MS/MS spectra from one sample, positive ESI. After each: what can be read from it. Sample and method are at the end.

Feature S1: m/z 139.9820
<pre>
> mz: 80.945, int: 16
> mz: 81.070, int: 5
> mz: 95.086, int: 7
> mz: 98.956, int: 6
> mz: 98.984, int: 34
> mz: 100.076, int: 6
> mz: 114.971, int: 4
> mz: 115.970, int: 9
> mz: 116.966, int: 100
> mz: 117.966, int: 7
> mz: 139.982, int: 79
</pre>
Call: Unknown. Eluted at 4.6 min.

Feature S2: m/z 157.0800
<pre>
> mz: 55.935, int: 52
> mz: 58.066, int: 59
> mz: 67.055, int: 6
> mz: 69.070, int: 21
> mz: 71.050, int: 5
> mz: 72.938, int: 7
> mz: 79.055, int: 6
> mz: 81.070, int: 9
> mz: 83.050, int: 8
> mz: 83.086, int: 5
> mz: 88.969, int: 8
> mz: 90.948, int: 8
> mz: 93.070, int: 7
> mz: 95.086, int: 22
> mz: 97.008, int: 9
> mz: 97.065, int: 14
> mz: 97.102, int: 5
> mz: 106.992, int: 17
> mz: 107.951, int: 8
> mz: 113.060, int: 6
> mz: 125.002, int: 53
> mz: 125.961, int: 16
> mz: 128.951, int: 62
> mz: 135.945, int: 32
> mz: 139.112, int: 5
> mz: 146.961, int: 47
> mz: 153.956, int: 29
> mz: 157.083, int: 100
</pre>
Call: Small ions: 97.102 C7H13+, 95.086 C7H11+, 93.070 C7H9+, 83.086 C6H11+, 81.070 C6H9+, 79.055 C6H7+, 69.070 C5H9+, 67.055 C5H7+, 58.066 C3H8N+. Eluted at 4.6 min.

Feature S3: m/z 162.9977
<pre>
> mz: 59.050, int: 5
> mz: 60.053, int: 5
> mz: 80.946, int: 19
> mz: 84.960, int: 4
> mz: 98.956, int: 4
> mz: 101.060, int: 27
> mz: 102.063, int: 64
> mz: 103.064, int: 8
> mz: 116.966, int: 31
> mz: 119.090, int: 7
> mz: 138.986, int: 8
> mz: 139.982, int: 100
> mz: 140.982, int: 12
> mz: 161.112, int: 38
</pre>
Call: Likely inorganic or metal-containing ion. This scan alone may not settle the call. (p = 0.78). Eluted at 4.6 min.

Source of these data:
Instrument: Q Exactive
Preparation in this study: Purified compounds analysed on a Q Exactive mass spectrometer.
Run type: standard
Method: Q Exactive
Study: Theonella swinhoei standards
